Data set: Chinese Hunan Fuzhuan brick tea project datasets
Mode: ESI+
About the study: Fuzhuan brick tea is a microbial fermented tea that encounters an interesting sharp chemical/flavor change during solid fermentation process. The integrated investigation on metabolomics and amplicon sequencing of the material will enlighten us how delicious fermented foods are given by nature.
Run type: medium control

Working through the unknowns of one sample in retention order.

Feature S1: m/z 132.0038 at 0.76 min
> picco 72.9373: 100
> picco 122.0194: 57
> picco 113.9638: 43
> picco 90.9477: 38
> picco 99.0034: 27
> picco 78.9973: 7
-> Reads as inorganic or metal-containing ion.

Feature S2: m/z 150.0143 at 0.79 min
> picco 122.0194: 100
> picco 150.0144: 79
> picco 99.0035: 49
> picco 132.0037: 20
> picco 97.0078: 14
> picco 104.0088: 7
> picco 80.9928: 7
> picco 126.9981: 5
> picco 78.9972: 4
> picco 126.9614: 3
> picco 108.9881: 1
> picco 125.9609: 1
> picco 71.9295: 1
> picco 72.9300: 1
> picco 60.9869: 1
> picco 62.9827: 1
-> Neutral losses: H2O to 132.0037, CO to 122.0194.

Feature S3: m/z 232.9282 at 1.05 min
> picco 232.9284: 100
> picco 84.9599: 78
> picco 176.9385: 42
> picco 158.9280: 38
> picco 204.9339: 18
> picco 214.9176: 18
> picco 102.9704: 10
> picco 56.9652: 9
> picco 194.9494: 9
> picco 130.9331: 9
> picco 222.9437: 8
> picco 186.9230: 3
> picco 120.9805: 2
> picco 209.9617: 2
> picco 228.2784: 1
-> Reads as inorganic or metal-containing ion.

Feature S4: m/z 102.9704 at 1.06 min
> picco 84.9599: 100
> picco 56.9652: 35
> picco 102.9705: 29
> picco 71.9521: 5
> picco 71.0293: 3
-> Reads as inorganic or metal-containing ion.

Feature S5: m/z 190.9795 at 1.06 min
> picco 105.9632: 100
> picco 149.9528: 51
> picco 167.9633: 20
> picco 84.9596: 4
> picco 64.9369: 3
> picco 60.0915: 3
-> Reads as inorganic or metal-containing ion.

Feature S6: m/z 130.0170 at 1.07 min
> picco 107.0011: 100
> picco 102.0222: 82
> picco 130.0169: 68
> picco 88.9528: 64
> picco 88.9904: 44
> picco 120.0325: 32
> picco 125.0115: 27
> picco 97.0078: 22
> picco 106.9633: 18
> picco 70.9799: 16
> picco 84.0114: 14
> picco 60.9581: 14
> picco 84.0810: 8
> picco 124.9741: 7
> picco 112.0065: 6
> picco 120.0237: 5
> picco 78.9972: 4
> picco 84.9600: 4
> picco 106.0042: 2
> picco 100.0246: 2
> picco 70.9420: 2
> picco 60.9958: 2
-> Neutral losses: CO to 102.0222, CH2O2 to 84.0114.

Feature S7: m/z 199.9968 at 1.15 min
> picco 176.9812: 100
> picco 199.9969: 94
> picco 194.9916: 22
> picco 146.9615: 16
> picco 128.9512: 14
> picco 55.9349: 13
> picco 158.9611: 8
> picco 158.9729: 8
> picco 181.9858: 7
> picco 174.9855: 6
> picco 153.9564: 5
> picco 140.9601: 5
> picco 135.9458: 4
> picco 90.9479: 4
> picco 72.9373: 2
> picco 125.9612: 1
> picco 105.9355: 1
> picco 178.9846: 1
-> Reads as inorganic or metal-containing ion.

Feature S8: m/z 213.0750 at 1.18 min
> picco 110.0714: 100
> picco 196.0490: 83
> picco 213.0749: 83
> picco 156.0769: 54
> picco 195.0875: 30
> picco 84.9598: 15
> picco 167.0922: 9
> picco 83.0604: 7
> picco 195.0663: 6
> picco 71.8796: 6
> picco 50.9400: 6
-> Tentatively Arginine, NC(N)=NCCCC(N)C(=O)O (C6H14N4O2, [M+K]+). Class: Carboxylic acids and derivatives. Another ion of the same compound would help confirm this.
Peak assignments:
- m/z 83.0604 C4H7N2+
- m/z 110.0714 C5H8N3+
- m/z 156.0769 C6H10N3O2+
- m/z 196.0490 C6H11KN3O2+
- m/z 213.0749 precursor

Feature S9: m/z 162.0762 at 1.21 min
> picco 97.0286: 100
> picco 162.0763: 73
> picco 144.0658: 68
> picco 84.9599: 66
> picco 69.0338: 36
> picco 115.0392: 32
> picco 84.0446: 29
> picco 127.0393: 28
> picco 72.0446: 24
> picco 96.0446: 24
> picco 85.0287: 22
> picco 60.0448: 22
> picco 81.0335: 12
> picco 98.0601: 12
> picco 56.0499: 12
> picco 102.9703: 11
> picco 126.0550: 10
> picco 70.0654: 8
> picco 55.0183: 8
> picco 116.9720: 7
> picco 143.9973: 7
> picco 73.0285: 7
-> Tentatively Glucosamine, NC1C(O)OC(CO)C(O)C1O or a related isomer (C6H13NO5, [M+H-H2O]+).
Candidates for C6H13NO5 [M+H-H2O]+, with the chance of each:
- Glucosamine, NC1C(O)OC(CO)C(O)C1O (34%)
- 1-amino-3,4,5,6-tetrahydroxyhexan-2-one, NCC(=O)C(O)C(O)C(O)CO (15%)
- 3-amino-3-deoxy-glucopyranose, NC1C(O)C(O)OC(CO)C1O (9%)
- 2-amino-3,4,5,6-tetrahydroxyhexanal, NC(C=O)C(O)C(O)C(O)CO (6%)
- 4-amino-2-(hydroxymethyl)oxane-2,3,5-triol, NC1C(O)COC(O)(CO)C1O (4%)
- something else (32%)
Peak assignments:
- m/z 55.0183 C3H3O+
- m/z 56.0499 C3H6N+
- m/z 60.0448 C2H6NO+
- m/z 69.0338 C4H5O+
- m/z 70.0654 C4H8N+
- m/z 72.0446 C3H6NO+
- m/z 73.0285 C3H5O2+
- m/z 81.0335 C5H5O+
- m/z 84.0446 C4H6NO+
- m/z 85.0287 C4H5O2+
- m/z 96.0446 C5H6NO+
- m/z 97.0286 C5H5O2+
- m/z 98.0601 C5H8NO+
- m/z 115.0392 C5H7O3+
- m/z 126.0550 C6H8NO2+
- m/z 127.0393 C6H7O3+
- m/z 144.0658 C6H10NO3+
- m/z 162.0763 precursor

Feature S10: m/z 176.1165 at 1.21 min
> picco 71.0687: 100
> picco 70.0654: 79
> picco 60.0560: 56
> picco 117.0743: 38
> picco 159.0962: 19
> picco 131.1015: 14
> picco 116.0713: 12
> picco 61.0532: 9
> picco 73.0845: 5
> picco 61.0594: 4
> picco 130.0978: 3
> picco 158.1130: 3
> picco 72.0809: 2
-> Fragments with one fitting formula: 116.0713 C5H10NO2+, 70.0654 C4H8N+.

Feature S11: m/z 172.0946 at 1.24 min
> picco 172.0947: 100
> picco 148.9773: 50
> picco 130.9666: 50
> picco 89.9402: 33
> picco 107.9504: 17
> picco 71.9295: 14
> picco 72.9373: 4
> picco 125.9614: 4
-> Reads as inorganic or metal-containing ion.

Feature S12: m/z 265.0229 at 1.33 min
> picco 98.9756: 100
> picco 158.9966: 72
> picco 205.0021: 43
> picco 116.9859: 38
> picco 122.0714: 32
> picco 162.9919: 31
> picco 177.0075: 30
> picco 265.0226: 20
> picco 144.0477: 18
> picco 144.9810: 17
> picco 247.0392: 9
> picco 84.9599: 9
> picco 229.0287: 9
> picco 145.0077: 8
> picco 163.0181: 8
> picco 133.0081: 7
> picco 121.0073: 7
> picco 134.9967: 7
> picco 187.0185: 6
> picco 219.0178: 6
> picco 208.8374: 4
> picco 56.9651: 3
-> Probably not a sample metabolite as such: calcium adduct ion, CaC7H13O8+.

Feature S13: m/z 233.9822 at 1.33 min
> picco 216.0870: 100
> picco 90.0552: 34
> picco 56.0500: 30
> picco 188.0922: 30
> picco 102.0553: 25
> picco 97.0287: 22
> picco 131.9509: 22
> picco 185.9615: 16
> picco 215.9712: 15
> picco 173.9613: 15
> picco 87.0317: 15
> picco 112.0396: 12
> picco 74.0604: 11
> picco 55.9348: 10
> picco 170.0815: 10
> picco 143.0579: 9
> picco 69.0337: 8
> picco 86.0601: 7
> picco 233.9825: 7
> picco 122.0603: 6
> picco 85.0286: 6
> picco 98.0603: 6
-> Neutral losses: H2O to 215.9712, C2H4O2 to 173.9613. Fragments with one fitting formula: 97.0287 C5H5O2+.

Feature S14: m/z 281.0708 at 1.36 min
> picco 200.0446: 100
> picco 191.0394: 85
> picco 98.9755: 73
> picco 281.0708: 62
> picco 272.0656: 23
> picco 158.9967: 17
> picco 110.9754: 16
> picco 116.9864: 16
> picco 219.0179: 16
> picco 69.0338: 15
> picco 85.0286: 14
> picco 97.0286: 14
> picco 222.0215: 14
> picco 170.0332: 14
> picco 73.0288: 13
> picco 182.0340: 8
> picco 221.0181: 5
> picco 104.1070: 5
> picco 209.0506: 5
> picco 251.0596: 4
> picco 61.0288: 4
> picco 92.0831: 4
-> Probably not a sample metabolite as such: calcium adduct ion, CaC9H20NO4Cl+.

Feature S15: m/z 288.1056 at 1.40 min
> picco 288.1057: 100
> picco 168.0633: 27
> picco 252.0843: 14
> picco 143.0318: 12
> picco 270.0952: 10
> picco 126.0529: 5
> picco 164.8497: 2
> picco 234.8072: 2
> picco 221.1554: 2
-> Likely formula C10H19NO7 ([M+Na]+, ion C10H19NNaO7+).
Peak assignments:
- m/z 126.0529 C4H9NNaO2+
- m/z 143.0318 C4H8NaO4+
- m/z 168.0633 C6H11NNaO3+
- m/z 270.0952 C10H17NNaO6+
- m/z 288.1057 precursor

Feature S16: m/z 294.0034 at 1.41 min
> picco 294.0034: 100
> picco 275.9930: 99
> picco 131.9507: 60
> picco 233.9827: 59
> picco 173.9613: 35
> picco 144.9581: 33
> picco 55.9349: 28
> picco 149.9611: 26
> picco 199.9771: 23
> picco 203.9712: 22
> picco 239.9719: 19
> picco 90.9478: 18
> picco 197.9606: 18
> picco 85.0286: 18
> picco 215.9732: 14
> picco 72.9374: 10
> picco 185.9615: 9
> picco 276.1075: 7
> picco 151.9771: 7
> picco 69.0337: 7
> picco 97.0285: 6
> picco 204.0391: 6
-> Reads as inorganic or metal-containing ion.

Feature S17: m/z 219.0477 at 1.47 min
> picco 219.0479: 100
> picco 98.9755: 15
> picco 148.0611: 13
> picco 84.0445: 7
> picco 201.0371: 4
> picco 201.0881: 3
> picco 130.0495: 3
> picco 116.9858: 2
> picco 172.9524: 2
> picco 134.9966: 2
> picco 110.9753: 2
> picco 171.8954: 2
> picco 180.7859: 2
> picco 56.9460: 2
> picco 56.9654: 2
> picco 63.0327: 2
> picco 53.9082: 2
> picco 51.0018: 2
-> Neutral losses: H2O to 201.0371. Fragments with one fitting formula: 84.0445 C4H6NO+.

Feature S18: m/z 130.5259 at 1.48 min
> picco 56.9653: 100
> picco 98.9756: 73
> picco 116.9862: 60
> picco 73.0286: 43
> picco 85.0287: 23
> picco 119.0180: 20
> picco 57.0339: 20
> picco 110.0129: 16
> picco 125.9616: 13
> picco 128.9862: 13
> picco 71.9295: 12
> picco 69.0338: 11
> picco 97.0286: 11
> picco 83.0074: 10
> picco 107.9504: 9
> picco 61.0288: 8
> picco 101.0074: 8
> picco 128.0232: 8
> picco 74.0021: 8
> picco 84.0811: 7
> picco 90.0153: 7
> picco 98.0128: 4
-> No confident match or formula.

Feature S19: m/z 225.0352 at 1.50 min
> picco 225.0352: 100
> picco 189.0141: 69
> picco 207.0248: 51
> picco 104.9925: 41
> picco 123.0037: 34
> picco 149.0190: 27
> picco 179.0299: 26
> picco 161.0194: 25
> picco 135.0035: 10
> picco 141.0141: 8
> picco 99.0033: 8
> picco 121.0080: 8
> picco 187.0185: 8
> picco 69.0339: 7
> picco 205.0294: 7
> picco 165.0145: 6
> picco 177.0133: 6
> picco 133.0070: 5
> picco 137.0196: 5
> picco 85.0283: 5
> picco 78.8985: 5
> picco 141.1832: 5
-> Neutral losses: H2O to 207.0248, 2 H2O to 189.0141, CH2O2 to 179.0299, CH2O2 + H2O to 161.0194. Fragments with one fitting formula: 85.0283 C4H5O2+, 69.0339 C4H5O+.

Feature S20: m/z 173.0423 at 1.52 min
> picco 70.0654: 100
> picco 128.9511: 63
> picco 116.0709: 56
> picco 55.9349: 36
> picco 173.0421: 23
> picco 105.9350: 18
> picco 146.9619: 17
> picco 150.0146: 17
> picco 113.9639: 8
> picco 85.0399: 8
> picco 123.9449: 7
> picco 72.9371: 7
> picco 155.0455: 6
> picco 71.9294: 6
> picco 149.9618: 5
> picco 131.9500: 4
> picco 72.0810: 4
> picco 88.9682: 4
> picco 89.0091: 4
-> No confident match or formula.

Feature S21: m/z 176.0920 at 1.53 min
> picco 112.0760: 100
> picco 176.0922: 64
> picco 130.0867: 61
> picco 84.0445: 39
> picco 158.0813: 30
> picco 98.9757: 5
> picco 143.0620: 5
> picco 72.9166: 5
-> Tentatively 2-(ethylamino)pentanedioic acid, CCNC(CCC(=O)O)C(=O)O (C7H13NO4, [M+H]+). Class: Carboxylic acids and derivatives.
Candidates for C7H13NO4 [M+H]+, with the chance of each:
- 2-(ethylamino)pentanedioic acid, CCNC(CCC(=O)O)C(=O)O (54%)
- something else (46%)
Peak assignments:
- m/z 84.0445 C4H6NO+
- m/z 112.0760 C6H10NO+
- m/z 130.0867 C6H12NO2+
- m/z 158.0813 C7H12NO3+
- m/z 176.0922 precursor

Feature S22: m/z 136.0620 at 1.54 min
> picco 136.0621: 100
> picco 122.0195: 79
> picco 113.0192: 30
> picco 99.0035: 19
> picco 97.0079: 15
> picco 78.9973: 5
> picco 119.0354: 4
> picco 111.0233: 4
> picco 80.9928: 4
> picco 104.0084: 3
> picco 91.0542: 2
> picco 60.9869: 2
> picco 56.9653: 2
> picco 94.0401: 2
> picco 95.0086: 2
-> Composition C5H6N5+; not identified further. Much of the strong signal is not assigned to this ion.
